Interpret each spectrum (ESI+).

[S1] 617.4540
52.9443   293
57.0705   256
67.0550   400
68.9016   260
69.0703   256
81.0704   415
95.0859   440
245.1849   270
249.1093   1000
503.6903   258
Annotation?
Tentative composition C34H66O7P+. This scan alone may not settle the call. Much of the strong signal is not assigned to this ion. tR 1202 s.

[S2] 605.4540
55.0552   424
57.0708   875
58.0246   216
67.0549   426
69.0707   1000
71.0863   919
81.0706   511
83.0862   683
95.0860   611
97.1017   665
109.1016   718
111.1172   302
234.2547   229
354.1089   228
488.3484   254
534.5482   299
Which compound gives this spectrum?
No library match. No confident formula. Small ions: 111.1172 C8H15+, 109.1016 C8H13+, 97.1017 C7H13+, 95.0860 C7H11+, 83.0862 C6H11+, 81.0706 C6H9+, 71.0863 C5H11+, 67.0549 C5H7+. tR 1207 s.

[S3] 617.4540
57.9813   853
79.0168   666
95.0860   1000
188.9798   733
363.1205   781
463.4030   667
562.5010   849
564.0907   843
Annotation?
Tentative composition C34H66O7P+. This scan alone may not settle the call. Much of the strong signal is not assigned to this ion. tR 1219 s.

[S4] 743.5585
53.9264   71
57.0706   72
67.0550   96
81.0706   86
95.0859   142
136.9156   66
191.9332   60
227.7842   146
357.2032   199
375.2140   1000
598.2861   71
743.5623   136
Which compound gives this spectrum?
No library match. No confident formula. Small ions: 95.0859 C7H11+, 81.0706 C6H9+, 57.0706 C4H9+. tR 1232 s.

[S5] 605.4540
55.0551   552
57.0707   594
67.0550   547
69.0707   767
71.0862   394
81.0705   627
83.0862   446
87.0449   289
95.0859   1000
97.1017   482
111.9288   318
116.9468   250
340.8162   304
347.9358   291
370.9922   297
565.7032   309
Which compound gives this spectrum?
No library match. No confident formula. Small ions: 97.1017 C7H13+, 95.0859 C7H11+, 87.0449 C4H7O2+, 83.0862 C6H11+, 81.0705 C6H9+, 71.0862 C5H11+. tR 1202 s.

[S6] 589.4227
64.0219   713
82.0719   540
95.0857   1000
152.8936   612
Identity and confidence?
Tentative composition C32H62O7P+. This scan alone may not settle the call. tR 1216 s.

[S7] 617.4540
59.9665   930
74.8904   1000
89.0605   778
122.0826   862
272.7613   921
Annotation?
Tentative composition C34H66O7P+. This scan alone may not settle the call. Much of the strong signal is not assigned to this ion. tR 1230 s.

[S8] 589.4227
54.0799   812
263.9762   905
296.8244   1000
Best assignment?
Tentative composition C32H62O7P+. This scan alone may not settle the call. tR 1199 s.

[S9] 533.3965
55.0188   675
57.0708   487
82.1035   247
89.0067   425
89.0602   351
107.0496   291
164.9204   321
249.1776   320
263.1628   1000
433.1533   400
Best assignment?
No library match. No confident formula. Small ions: 107.0496 C7H7O+, 89.0602 C4H9O2+. tR 1229 s.

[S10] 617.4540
67.0552   568 <C5H7+>
69.0706   567 <C5H9+>
95.0857   1000 <C7H11+>
97.8899   338
249.1091   682
Best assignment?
A weak lead: PA 31:0, C34H67O8P, [M+H-H2O]+. This scan alone may not settle the call. tR 1207 s.

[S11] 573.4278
57.0707   447 <C4H9+>
73.9985   323
81.0706   348 <C6H9+>
95.0862   327 <C7H11+>
176.1953   395
177.1180   354
203.2319   345
205.0834   1000 <C10H14NaO3+>
506.9247   370
What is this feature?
Likely formula C37H58O3 ([M+Na]+, ion C37H58NaO3+). This scan alone may not settle the call. tR 1216 s.

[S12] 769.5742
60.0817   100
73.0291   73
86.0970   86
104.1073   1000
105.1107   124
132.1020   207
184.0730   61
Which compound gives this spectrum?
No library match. No confident formula. Small ions: 132.1020 C6H14NO2+, 104.1073 C5H14NO+, 86.0970 C5H12N+, 73.0291 C3H5O2+. tR 1228 s.

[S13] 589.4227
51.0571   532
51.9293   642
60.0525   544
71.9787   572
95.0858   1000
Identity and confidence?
Tentative composition C32H62O7P+. This scan alone may not settle the call. tR 1207 s.

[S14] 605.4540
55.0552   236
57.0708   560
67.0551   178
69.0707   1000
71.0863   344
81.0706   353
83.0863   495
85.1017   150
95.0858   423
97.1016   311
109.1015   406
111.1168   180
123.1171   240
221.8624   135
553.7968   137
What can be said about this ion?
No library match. No confident formula. Small ions: 123.1171 C9H15+, 111.1168 C8H15+, 109.1015 C8H13+, 97.1016 C7H13+, 95.0858 C7H11+, 85.1017 C6H13+, 83.0863 C6H11+, 81.0706 C6H9+, 71.0863 C5H11+. tR 1210 s.

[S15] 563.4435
57.0708   704 <C4H9+>
67.0551   541 <C5H7+>
71.0864   639 <C5H11+>
124.1391   512
125.9026   648
209.1171   1000 <C12H17O3+>
274.8643   590
Identity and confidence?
Likely formula C36H60O3 ([M+Na]+, ion C36H60NaO3+). Class: Steroids and steroid derivatives. This scan alone may not settle the call. tR 1212 s.
Structure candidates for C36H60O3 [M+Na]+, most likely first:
- CC(=O)CCCCCCC(=O)OC1CCC2(C)C(=CCC3C2CCC2(C)C(C(C)CCCC(C)C)CCC32)C1 0.12
- CC(C)CCCC(C)C1CCC2C3CC=C4CC(OC(=O)CCCCCCCC=O)CCC4(C)C3CCC12C 0.11
- other 0.77

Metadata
Source: Homo sapiens
Acquired on: Q Exactive Plus
Material: blood plasma
Extract: MTBE/methanol
Dataset: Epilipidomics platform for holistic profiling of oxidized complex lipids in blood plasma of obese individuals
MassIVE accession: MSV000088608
